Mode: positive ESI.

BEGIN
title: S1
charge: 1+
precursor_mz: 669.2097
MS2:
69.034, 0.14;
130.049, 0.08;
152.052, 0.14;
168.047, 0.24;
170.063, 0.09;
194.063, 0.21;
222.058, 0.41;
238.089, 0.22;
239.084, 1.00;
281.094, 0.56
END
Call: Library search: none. No confident formula. Fragments with one fitting formula: 130.049 C5H8NO3+, 69.034 C4H5O+. Retention 27.9 min.

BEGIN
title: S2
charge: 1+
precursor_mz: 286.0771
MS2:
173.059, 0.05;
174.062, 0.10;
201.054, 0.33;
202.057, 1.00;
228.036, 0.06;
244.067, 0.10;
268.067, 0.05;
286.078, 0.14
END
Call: Ion formula probably C12H13N3NaO4+. Estimated probability 0.62. Retention 28.0 min.
Peaks:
- 286.078: C12H13N3NaO4+ precursor
- 268.067: C12H11N3NaO3+ loss of H2O
- 244.067: C10H11N3NaO3+ loss of C2H2O
- 228.036: C9H7N3NaO3+ loss of C3H6O
- 202.057: C8H9N3NaO2+ loss of C4H4O2
- 174.062: C7H9N3NaO+
- 173.059: C11H9O2+

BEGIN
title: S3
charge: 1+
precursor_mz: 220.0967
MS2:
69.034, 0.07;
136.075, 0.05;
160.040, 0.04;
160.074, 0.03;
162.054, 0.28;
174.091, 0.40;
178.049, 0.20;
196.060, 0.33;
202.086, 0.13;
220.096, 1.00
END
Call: Ion formula probably C12H14NO3+. This spectrum alone may not be enough to confirm it. Estimated probability 0.70. Retention 28.1 min.
Peaks:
- 220.096: C12H14NO3+ precursor
- 202.086: C12H12NO2+ loss of H2O
- 178.049: C9H8NO3+ loss of C3H6
- 174.091: C11H12NO+ loss of CH2O2
- 162.054: C9H8NO2+ loss of C3H6O
- 160.040: C9H6NO2+ loss of C3H8O
- 136.075: C8H10NO+ loss of C4H4O2
- 69.034: C4H5O+

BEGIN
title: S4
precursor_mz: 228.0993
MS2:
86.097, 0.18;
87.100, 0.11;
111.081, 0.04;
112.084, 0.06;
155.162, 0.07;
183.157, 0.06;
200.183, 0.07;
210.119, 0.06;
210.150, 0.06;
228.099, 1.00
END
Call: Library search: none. No confident formula. Fragments with one fitting formula: 111.081 C7H11O+, 86.097 C5H12N+. Retention 28.8 min.

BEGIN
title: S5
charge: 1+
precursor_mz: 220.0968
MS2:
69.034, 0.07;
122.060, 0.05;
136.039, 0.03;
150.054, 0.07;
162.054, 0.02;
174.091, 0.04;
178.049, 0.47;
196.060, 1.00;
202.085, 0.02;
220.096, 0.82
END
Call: Ion formula probably C12H14NO3+. Retention 30.2 min.

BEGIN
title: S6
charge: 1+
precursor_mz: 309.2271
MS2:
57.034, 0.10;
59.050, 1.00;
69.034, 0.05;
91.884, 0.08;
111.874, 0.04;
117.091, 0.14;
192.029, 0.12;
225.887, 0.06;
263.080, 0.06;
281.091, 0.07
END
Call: Ion formula probably C15H33O6+. This spectrum alone may not be enough to confirm it. Estimated probability 0.61. Retention 30.8 min.
Peaks:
- 117.091: C6H13O2+
- 69.034: C4H5O+
- 59.050: C3H7O+
- 57.034: C3H5O+

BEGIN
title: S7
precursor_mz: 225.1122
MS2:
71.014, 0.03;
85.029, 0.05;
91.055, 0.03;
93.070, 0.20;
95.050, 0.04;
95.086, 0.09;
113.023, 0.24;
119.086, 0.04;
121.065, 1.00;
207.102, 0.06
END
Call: Tentatively the lipid FA 12:4;O2 (C12H16O4, [M+H]+). Estimated probability 0.65. Retention 30.8 min.
Peaks:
- 207.102: C12H15O3+ loss of H2O
- 121.065: C8H9O+
- 119.086: C9H11+
- 113.023: C5H5O3+
- 95.086: C7H11+
- 93.070: C7H9+
- 85.029: C4H5O2+

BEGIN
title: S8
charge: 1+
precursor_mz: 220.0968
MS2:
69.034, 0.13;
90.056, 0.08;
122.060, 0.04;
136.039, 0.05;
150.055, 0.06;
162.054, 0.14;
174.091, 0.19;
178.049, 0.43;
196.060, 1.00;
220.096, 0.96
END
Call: Ion formula probably C12H14NO3+. Retention 31.7 min.

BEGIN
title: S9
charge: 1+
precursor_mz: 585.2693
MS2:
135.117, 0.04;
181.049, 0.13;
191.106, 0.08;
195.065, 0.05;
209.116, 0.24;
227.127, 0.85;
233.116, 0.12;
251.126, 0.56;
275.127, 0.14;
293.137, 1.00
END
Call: The ion at 293.137 would be the monomer if this is a proton-bound dimer. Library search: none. Tentative formulas, best first: C32H41O10+ 0.29. Retention 31.9 min.

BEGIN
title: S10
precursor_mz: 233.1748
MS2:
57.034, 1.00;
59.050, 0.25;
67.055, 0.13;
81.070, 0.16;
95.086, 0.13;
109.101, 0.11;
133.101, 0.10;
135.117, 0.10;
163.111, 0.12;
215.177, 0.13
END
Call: Likely formula C12H24O4 ([M+H]+, ion C12H25O4+). Estimated probability 0.80. Retention 32.3 min.
Peaks:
- 163.111: C11H15O+ loss of CH10O3
- 135.117: C10H15+ loss of C2H10O4
- 133.101: C10H13+
- 109.101: C8H13+
- 95.086: C7H11+
- 81.070: C6H9+
- 67.055: C5H7+
- 59.050: C3H7O+
- 57.034: C3H5O+

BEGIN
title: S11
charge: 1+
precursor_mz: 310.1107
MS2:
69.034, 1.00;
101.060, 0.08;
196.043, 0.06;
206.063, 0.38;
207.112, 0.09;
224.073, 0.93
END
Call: Ion formula probably C15H20NO4S+. Estimated probability 0.52. Retention 32.6 min.
Peaks:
- 224.073: C11H14NO2S+ loss of C4H6O2
- 206.063: C11H12NOS+
- 196.043: C9H10NO2S+
- 101.060: C5H9O2+
- 69.034: C4H5O+

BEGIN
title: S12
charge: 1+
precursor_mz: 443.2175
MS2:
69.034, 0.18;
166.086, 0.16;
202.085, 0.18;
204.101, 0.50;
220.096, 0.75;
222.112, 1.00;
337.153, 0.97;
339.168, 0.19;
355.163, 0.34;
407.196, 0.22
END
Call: Ion formula probably C24H31N2O6+. Estimated probability 0.74. Retention 32.6 min.
Peaks:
- 407.196: C24H27N2O4+ loss of 2 H2O
- 355.163: C20H23N2O4+ loss of C4H8O2
- 339.168: C20H23N2O3+
- 337.153: C20H21N2O3+
- 222.112: C12H16NO3+
- 220.096: C12H14NO3+
- 204.101: C12H14NO2+
- 202.085: C12H12NO2+
- 166.086: C9H12NO2+
- 69.034: C4H5O+

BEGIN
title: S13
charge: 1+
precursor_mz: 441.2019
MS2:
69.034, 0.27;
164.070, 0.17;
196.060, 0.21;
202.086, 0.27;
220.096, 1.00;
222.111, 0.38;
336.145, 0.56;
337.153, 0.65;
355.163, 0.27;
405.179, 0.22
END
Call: Ion formula probably C24H29N2O6+. Estimated probability 0.75. Retention 32.8 min.
Peaks:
- 405.179: C24H25N2O4+ loss of 2 H2O
- 355.163: C20H23N2O4+ loss of C4H6O2
- 337.153: C20H21N2O3+
- 336.145: C17H22NO6+
- 222.111: C12H16NO3+
- 220.096: C12H14NO3+
- 202.086: C12H12NO2+
- 196.060: C9H10NO4+
- 164.070: C9H10NO2+
- 69.034: C4H5O+

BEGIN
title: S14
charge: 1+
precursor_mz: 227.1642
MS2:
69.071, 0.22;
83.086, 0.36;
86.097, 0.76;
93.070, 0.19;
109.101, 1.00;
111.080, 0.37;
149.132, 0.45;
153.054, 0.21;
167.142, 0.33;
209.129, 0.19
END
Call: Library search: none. No confident formula. Mass differences fit C2H4O2 to 167.142. Fragments with one fitting formula: 149.132 C11H17+, 111.080 C7H11O+, 109.101 C8H13+, 93.070 C7H9+, 83.086 C6H11+, 69.071 C5H9+. Retention 33.1 min.

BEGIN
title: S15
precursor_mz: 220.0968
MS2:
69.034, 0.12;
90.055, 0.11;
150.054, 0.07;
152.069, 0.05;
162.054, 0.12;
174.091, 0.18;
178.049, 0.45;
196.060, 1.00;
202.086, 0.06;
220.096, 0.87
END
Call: Ion formula probably C12H14NO3+. Retention 33.3 min.

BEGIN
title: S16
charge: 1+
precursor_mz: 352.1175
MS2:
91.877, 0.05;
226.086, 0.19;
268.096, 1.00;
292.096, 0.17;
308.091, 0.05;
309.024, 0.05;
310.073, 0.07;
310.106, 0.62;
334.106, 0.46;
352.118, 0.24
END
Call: Likely formula C20H17NO5 ([M+H]+, ion C20H18NO5+). Estimated probability 0.88. Retention 33.7 min.
Peaks:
- 352.118: C20H18NO5+ precursor
- 334.106: C20H16NO4+ loss of H2O
- 310.106: C18H16NO4+ loss of C2H2O
- 308.091: C18H14NO4+ loss of C2H4O
- 292.096: C18H14NO3+ loss of C2H4O2
- 268.096: C16H14NO3+ loss of C4H4O2
- 226.086: C14H12NO2+

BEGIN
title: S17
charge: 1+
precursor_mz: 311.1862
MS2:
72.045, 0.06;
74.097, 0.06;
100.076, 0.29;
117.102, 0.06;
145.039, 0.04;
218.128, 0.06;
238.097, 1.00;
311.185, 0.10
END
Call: Likely formula C18H22N4O ([M+H]+, ion C18H23N4O+). Estimated probability 0.85. Retention 33.7 min.
Peaks:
- 311.185: C18H23N4O+ precursor
- 238.097: C14H12N3O+ loss of C4H11N
- 218.128: C12H16N3O+ loss of C6H7N
- 117.102: C5H13N2O+
- 100.076: C5H10NO+
- 74.097: C4H12N+
- 72.045: C3H6NO+
Ranked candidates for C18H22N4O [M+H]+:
- CCN(CC)C(=O)NC(=Nc1ccccc1)Nc1ccccc1 (in silico) (15%)
- something else (85%)

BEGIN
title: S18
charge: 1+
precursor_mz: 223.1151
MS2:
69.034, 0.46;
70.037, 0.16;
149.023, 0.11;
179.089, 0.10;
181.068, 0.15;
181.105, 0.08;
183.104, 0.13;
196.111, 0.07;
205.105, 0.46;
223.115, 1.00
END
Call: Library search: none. No confident formula. Mass differences fit H2O to 205.105, C2H2O to 181.105, C3H6 to 181.068. Fragments with one fitting formula: 69.034 C4H5O+. Retention 34.3 min.

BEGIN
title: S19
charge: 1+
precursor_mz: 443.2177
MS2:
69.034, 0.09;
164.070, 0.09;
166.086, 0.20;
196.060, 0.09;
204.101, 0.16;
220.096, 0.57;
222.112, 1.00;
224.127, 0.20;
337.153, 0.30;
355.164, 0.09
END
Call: Ion formula probably C24H31N2O6+. Estimated probability 0.74. Retention 34.5 min.
Peaks:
- 355.164: C20H23N2O4+ loss of C4H8O2
- 337.153: C20H21N2O3+
- 224.127: C12H18NO3+
- 222.112: C12H16NO3+
- 220.096: C12H14NO3+
- 204.101: C12H14NO2+
- 196.060: C9H10NO4+
- 166.086: C9H12NO2+
- 164.070: C9H10NO2+
- 69.034: C4H5O+

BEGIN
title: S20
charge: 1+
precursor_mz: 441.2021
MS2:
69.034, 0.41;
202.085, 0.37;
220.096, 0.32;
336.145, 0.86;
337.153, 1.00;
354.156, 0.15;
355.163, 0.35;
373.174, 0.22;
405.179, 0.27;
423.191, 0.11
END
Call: Likely formula C24H28N2O6 ([M+H]+, ion C24H29N2O6+). Estimated probability 0.89. Retention 35.1 min.
Peaks:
- 423.191: C24H27N2O5+ loss of H2O
- 405.179: C24H25N2O4+ loss of 2 H2O
- 373.174: C20H25N2O5+ loss of C4H4O
- 355.163: C20H23N2O4+ loss of C4H6O2
- 354.156: C20H22N2O4+•
- 337.153: C20H21N2O3+
- 220.096: C12H14NO3+
- 202.085: C12H12NO2+
- 69.034: C4H5O+

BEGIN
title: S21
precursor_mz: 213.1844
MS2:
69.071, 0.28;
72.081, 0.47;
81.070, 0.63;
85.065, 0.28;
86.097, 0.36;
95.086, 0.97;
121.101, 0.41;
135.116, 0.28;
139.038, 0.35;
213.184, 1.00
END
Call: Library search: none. No confident formula. Fragments with one fitting formula: 95.086 C7H11+, 85.065 C5H9O+, 81.070 C6H9+, 69.071 C5H9+. Retention 37.6 min.

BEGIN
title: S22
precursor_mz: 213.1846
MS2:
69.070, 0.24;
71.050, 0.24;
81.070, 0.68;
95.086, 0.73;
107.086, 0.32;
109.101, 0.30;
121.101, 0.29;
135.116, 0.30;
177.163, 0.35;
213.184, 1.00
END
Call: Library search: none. No confident formula. Mass differences fit 2 H2O to 177.163. Fragments with one fitting formula: 109.101 C8H13+, 95.086 C7H11+, 81.070 C6H9+, 71.050 C4H7O+, 69.070 C5H9+. Retention 38.6 min.

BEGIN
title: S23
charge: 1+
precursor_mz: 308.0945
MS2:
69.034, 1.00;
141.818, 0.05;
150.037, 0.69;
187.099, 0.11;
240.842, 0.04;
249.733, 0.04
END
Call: Ion formula probably C15H18NO4S+. Estimated probability 0.54. Retention 38.9 min.
Peaks:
- 187.099: C12H13NO+•
- 150.037: C8H8NS+
- 69.034: C4H5O+

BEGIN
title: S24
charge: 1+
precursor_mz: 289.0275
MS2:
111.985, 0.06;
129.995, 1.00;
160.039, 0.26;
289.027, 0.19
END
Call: Ion formula probably C13H9N2O4S+. Estimated probability 0.67. Retention 39.6 min.
Peaks:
- 289.027: C13H9N2O4S+ precursor
- 160.039: C9H6NO2+
- 129.995: C4H4NO2S+
- 111.985: C4H2NOS+
Ranked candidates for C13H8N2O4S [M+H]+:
- O=C(O)c1csc(C(=O)c2c[nH]c3cc(O)ccc23)n1 (in silico) (8%)
- O=C(O)c1csc(C(=O)c2c[nH]c3ccc(O)cc23)n1 (in silico) (6%)
- something else (86%)

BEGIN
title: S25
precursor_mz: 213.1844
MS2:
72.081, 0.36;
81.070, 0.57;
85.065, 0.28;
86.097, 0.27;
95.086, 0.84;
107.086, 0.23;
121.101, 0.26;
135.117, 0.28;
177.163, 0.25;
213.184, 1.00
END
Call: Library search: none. No confident formula. Mass differences fit 2 H2O to 177.163. Fragments with one fitting formula: 95.086 C7H11+, 85.065 C5H9O+, 81.070 C6H9+. Retention 40.2 min.

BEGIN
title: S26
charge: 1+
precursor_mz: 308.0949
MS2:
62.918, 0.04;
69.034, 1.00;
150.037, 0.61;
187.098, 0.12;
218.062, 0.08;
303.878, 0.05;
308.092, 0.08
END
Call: Ion formula probably C15H18NO4S+. Estimated probability 0.54. Retention 40.2 min.
Peaks:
- 308.092: C15H18NO4S+ precursor
- 218.062: C12H12NOS+ loss of C3H6O3
- 187.098: C12H13NO+•
- 150.037: C8H8NS+
- 69.034: C4H5O+

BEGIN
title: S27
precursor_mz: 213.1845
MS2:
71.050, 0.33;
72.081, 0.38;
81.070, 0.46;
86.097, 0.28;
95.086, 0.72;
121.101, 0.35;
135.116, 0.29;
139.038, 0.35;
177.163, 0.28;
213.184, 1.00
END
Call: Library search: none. No confident formula. Mass differences fit 2 H2O to 177.163. Fragments with one fitting formula: 95.086 C7H11+, 81.070 C6H9+, 71.050 C4H7O+. Retention 40.8 min.

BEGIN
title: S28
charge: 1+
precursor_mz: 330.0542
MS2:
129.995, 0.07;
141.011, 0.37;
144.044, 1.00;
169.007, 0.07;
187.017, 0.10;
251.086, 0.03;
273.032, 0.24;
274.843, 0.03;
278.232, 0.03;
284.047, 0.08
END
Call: [M+H]+ of C15H11N3O4S, probably Indolokine A3, O=C(O)CNC(=O)c1csc(C(=O)c2c[nH]c3ccccc23)n1. Class: Carboxylic acids and derivatives. Estimated probability 0.77. Retention 41.3 min.
Peaks:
- 284.047: C14H10N3O2S+ loss of CH2O2
- 273.032: C13H9N2O3S+ loss of C2H3NO
- 169.007: C6H5N2O2S+
- 144.044: C9H6NO+ from *C(=O)c1c[nH]c2ccccc12
- 141.011: C5H5N2OS+
- 129.995: C4H4NO2S+
Ranked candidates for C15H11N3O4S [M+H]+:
- Indolokine A3, O=C(O)CNC(=O)c1csc(C(=O)c2c[nH]c3ccccc23)n1 (77%)
- something else (23%)

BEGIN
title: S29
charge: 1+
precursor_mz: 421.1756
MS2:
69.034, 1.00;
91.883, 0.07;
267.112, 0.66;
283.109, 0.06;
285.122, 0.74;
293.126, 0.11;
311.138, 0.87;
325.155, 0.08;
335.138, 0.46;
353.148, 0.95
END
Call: Ion formula probably C24H25N2O5+. Estimated probability 0.56. Retention 41.6 min.
Peaks:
- 353.148: C20H21N2O4+ loss of C4H4O
- 335.138: C20H19N2O3+ loss of C4H6O2
- 325.155: C19H21N2O3+ loss of C5H4O2
- 311.138: C18H19N2O3+
- 293.126: C18H17N2O2+
- 285.122: C16H17N2O3+
- 283.109: C21H15O+
- 267.112: C16H15N2O2+
- 69.034: C4H5O+

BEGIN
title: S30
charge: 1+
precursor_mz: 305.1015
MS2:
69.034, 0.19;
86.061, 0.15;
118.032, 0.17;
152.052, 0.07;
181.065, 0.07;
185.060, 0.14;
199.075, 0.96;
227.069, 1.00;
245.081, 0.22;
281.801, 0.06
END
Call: Likely formula C16H16O6 ([M+H]+, ion C16H17O6+). Estimated probability 0.82. Retention 42.2 min.
Peaks:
- 245.081: C14H13O4+ loss of C2H4O2
- 227.069: C14H11O3+ loss of C2H6O3
- 199.075: C13H11O2+
- 185.060: C12H9O2+
- 181.065: C13H9O+

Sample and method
Sample origin: Streptomyces coelicolor
MS platform: Diones UltiMate 3000
Preparation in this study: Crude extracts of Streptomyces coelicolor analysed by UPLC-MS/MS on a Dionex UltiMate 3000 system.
Dataset: Streptomyces data August 2019
